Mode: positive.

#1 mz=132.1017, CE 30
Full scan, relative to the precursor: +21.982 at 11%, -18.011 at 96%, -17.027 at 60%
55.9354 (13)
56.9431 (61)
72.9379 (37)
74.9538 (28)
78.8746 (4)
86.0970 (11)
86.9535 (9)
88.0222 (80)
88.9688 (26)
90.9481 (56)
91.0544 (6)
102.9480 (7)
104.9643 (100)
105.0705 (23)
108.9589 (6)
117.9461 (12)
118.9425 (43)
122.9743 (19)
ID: Ion formula C6H14NO2+; adduct and structure open. Much of the strong signal is not assigned to this ion. Retention 29.8 min.

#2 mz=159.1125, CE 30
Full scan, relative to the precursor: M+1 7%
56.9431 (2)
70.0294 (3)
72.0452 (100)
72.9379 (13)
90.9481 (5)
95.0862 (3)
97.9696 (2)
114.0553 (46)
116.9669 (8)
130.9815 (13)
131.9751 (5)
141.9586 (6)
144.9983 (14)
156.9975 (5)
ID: [M+H]+ of C7H14N2O2; a weak lead is N,N-dimethylmorpholine-4-carboxamide, CN(C)C(=O)N1CCOCC1 or something close to it. Retention 29.8 min.
Peaks: 114.0553 C5H8NO2+ (C2H7N lost); 72.0452 C3H6NO+ (C4H9NO lost)
Chance of each structure for C7H14N2O2 [M+H]+: N,N-dimethylmorpholine-4-carboxamide, CN(C)C(=O)N1CCOCC1 48%; none of these 52%

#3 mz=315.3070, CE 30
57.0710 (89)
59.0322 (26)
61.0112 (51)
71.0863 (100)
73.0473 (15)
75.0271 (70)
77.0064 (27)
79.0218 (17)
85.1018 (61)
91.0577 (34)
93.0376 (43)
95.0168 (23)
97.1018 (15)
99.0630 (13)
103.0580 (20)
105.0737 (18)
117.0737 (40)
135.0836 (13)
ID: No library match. No confident formula. Small ions: 97.1018 C7H13+, 85.1018 C6H13+. Retention 29.8 min.

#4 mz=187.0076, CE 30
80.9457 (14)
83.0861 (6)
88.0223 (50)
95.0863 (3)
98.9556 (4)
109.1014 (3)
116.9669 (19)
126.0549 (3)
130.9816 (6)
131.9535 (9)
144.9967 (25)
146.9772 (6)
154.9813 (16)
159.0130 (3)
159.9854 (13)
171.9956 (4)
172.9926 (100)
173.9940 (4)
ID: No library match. No confident formula. Neutral losses: CH4O to 154.9813. Retention 29.8 min.

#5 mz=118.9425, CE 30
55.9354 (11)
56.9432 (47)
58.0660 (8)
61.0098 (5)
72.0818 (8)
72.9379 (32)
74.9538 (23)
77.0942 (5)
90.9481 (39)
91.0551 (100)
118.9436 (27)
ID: Likely iron adduct ion: FeCH3O3+. Retention 29.8 min.

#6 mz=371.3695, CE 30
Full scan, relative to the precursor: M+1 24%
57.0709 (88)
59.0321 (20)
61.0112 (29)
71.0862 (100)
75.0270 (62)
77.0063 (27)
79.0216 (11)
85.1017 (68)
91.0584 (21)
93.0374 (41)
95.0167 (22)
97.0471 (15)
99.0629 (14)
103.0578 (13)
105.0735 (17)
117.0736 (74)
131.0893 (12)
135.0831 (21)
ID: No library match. No confident formula. Small ions: 85.1017 C6H13+, 71.0862 C5H11+. Retention 29.8 min.

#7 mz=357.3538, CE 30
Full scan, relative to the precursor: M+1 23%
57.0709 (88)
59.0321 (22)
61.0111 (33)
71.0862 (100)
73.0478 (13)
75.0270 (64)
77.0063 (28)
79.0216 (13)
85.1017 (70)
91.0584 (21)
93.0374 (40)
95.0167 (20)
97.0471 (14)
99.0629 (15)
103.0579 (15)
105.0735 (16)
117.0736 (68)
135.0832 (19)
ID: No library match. No confident formula. Small ions: 85.1017 C6H13+, 71.0862 C5H11+. Retention 29.8 min.

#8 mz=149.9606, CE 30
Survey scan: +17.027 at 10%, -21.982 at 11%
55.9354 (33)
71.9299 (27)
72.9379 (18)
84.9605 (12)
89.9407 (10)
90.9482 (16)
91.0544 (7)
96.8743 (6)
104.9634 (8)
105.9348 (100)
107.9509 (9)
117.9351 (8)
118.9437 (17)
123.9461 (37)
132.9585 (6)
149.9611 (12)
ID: Likely inorganic or metal-containing ion. Retention 29.8 min.

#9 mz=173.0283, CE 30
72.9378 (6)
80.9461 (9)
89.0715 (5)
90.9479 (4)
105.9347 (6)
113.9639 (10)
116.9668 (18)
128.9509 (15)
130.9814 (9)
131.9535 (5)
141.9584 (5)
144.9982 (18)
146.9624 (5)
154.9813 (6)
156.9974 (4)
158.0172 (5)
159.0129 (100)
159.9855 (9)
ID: Likely inorganic or metal-containing ion. Retention 29.8 min.

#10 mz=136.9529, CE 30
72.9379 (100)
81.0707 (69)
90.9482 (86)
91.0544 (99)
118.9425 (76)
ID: Likely inorganic or metal-containing ion. Retention 29.8 min.

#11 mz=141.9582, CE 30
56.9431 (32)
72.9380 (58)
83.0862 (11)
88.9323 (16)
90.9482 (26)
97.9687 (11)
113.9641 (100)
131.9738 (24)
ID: Likely inorganic or metal-containing ion. Retention 29.8 min.

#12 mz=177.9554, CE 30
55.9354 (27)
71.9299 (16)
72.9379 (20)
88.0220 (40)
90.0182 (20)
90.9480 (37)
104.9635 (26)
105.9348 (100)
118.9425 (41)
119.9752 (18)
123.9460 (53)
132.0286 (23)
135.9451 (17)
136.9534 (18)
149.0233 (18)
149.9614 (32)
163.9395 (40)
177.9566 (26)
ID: Likely inorganic or metal-containing ion. Retention 29.8 min.

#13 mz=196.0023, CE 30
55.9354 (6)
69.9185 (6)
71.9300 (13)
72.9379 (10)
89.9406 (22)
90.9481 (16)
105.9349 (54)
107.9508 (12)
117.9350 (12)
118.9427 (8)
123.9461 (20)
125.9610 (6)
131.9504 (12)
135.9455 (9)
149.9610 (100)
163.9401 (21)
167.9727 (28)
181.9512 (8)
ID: Likely inorganic or metal-containing ion. Retention 29.8 min.

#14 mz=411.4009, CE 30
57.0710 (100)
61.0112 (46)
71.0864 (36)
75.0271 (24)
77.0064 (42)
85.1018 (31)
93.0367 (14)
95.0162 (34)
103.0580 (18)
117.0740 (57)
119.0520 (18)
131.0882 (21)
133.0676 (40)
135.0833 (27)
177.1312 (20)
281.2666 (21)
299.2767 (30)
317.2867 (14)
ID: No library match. No confident formula. Small ions: 85.1018 C6H13+. Retention 29.8 min.

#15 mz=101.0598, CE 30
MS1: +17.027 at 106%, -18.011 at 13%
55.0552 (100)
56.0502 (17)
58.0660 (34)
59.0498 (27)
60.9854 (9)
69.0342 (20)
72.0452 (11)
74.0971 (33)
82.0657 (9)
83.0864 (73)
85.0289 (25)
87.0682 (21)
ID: Best ion formula, uncertain: C5H9O2+. The call may need more than this one scan. Retention 29.8 min.

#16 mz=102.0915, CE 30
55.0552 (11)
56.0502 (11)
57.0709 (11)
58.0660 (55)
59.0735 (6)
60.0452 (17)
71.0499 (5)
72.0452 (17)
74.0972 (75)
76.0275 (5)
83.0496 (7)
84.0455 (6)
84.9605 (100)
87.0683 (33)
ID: Best ion formula, uncertain: C5H12NO+. Retention 29.8 min.
Peaks: 74.0972 C4H12N+ (CO lost); 72.0452 C3H6NO+ (C2H6 lost); 71.0499 C4H7O+ (CH5N lost); 60.0452 C2H6NO+ (C3H6 lost); 58.0660 C3H8N+ (C2H4O lost); 57.0709 C4H9+ (CH3NO lost); 56.0502 C3H6N+ (C2H6O lost); 55.0552 C4H7+ (CH5NO lost)

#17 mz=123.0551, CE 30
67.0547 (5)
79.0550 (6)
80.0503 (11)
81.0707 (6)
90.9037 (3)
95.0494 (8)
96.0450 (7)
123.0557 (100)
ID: Tentatively Nicotinamide, NC(=O)c1cccnc1 (C6H6N2O, [M+H]+). Retention 29.9 min.

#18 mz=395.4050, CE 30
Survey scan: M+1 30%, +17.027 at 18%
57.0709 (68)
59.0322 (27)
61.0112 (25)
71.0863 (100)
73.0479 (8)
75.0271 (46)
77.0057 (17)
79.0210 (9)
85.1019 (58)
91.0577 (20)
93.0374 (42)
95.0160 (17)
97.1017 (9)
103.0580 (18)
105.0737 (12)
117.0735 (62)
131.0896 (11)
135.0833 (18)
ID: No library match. No confident formula. Small ions: 97.1017 C7H13+, 85.1019 C6H13+. Retention 29.9 min.

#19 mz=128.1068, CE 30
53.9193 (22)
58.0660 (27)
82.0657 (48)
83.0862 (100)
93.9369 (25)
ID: Likely formula C7H13NO ([M+H]+, ion C7H14NO+). Retention 29.9 min.
Peaks: 83.0862 C6H11+ (CH3NO lost); 82.0657 C5H8N+ (C2H6O lost); 58.0660 C3H8N+ (C4H6O lost)
Chance of each structure for C7H13NO [M+H]+: N-Cyclohexylformamide, O=CNC1CCCCC1 41%; Cyclohexanecarboxamide, NC(=O)C1CCCCC1 23%; 5-ethyl-3-methylpyrrolidin-2-one, CCC1CC(C)C(=O)N1 4%; none of these 32%

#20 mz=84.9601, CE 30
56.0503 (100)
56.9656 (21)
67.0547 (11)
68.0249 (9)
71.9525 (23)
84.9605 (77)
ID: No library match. No confident formula. Neutral losses: CO to 56.9656. Retention 29.9 min.

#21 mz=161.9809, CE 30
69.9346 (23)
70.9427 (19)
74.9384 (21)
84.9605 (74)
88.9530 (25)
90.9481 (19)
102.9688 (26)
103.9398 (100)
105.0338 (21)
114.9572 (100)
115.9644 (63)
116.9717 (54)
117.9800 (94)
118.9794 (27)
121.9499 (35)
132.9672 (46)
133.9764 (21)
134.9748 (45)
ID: Likely inorganic or metal-containing ion. Retention 29.9 min.

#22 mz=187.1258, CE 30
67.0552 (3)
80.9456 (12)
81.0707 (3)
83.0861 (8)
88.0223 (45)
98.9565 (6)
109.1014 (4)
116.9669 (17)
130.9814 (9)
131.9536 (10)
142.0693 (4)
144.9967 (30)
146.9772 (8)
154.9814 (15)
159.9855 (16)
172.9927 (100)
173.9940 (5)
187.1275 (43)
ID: Likely formula C9H18N2S ([M+H]+, ion C9H19N2S+). Much of the strong signal is not assigned to this ion. The spectrum may be mixed. Retention 29.9 min.

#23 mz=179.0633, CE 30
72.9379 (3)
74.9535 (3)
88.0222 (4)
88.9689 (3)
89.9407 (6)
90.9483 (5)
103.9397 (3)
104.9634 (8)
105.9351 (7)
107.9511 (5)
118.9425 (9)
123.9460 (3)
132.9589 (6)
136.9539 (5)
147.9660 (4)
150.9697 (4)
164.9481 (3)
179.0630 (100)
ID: Likely inorganic or metal-containing ion. Retention 29.9 min.

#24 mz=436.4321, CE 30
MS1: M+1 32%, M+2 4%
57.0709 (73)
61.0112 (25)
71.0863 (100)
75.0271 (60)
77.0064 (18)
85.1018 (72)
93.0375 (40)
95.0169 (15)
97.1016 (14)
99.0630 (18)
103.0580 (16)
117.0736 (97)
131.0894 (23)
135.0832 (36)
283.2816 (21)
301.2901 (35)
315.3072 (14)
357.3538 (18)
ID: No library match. No confident formula. Small ions: 97.1016 C7H13+, 85.1018 C6H13+. Retention 29.9 min.

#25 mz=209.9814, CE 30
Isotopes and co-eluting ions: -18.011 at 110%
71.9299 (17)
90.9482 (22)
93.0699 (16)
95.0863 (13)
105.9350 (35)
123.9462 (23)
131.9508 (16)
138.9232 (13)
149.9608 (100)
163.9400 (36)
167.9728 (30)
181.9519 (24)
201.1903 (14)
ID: Likely inorganic or metal-containing ion. Retention 29.9 min.

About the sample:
Sample origin: Homo sapiens
MS platform: Agilent 6545 QTOF
Preparation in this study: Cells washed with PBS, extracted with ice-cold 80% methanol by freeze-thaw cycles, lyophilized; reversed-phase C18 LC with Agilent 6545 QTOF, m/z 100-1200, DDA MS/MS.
Extract: 80% methanol
Genotype: control (empty vector)
Material: breast cancer cells
Strain: MDA-MB-231
This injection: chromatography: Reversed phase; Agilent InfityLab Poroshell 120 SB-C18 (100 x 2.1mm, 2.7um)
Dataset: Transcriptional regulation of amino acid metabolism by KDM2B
